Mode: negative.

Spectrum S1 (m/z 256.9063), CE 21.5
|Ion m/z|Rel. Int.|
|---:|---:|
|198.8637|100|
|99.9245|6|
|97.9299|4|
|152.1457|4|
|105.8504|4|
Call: Reads as inorganic or metal-containing ion. A better scan would help confirm this. Confidence 0.78. RT = 2394 s

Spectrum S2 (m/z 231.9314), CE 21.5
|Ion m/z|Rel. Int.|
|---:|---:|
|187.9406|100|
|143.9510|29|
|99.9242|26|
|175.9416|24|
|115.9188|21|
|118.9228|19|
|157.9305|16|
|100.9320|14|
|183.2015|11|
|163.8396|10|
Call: Reads as inorganic or metal-containing ion. Confidence 0.80. RT = 2400 s

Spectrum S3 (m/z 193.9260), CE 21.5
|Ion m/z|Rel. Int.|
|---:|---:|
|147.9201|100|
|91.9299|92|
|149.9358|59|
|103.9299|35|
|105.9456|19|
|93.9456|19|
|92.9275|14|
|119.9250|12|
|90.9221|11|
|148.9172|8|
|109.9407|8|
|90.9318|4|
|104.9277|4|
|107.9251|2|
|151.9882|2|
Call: Reads as inorganic or metal-containing ion. Confidence 0.80. RT = 2398 s

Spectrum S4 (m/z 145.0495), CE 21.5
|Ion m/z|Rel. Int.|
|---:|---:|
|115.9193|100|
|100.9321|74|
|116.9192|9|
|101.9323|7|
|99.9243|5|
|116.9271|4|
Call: Reads as inorganic or metal-containing ion. Confidence 0.80. The spectrum may be mixed. RT = 2394 s

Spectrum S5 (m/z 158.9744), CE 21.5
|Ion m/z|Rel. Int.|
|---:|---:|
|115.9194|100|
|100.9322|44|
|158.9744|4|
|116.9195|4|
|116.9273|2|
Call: Reads as inorganic or metal-containing ion. Confidence 0.80. RT = 2395 s

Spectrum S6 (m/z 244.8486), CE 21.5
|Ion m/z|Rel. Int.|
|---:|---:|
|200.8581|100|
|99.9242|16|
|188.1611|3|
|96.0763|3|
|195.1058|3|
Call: Reads as inorganic or metal-containing ion. Confidence 0.65. RT = 2395 s

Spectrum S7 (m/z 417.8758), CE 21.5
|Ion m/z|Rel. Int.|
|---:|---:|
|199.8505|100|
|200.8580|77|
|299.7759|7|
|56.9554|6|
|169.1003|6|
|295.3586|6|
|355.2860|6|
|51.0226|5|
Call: Reads as inorganic or metal-containing ion. Confidence 0.80. RT = 2397 s

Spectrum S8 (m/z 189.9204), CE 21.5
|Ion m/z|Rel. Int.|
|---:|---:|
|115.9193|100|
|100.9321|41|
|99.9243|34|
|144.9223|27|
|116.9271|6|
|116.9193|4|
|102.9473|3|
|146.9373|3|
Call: Reads as inorganic or metal-containing ion. Confidence 0.80. RT = 2399 s

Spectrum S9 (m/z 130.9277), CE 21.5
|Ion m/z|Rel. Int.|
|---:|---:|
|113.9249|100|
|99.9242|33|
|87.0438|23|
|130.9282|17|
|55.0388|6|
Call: Reads as inorganic or metal-containing ion. Confidence 0.80. RT = 2398 s

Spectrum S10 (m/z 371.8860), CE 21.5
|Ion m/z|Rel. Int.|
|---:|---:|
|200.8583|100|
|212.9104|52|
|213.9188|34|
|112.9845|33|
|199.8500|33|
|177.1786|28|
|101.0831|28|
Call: Reads as inorganic or metal-containing ion. Confidence 0.80. RT = 2393 s

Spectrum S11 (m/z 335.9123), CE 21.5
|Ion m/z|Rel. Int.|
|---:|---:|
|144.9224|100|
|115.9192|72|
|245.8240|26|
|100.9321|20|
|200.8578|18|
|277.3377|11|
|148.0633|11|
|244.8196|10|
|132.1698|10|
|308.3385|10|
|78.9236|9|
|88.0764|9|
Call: Reads as inorganic or metal-containing ion. Confidence 0.80. RT = 2394 s

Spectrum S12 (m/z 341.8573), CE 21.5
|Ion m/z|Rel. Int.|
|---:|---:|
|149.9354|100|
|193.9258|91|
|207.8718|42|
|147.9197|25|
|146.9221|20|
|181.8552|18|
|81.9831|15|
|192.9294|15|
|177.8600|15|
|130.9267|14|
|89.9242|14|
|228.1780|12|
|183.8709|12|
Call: Reads as inorganic or metal-containing ion. Confidence 0.80. RT = 2394 s

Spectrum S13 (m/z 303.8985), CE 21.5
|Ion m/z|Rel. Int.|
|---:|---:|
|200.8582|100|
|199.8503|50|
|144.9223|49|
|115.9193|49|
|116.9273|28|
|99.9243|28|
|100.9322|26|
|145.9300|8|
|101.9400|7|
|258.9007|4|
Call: Reads as inorganic or metal-containing ion. Confidence 0.80. RT = 2393 s

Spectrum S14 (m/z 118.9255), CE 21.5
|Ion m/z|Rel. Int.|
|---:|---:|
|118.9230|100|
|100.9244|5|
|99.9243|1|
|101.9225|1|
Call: Reads as inorganic or metal-containing ion. Confidence 0.80. RT = 2399 s

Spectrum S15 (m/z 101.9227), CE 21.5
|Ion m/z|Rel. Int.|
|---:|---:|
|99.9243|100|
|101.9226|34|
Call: Reads as inorganic or metal-containing ion. A better scan would help confirm this. Confidence 0.78. The spectrum may be mixed. RT = 2392 s

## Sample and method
Organism or sample type: Solanum lycopersicum
MS platform: Thermo Q Exactive Plus Orbitrap
Extract: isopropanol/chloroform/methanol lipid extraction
Strain: Moneymaker
Material: roots
Treatment: hypoxia (48 h waterlogging)
Method: C30 reversed phase, negative mode
Sample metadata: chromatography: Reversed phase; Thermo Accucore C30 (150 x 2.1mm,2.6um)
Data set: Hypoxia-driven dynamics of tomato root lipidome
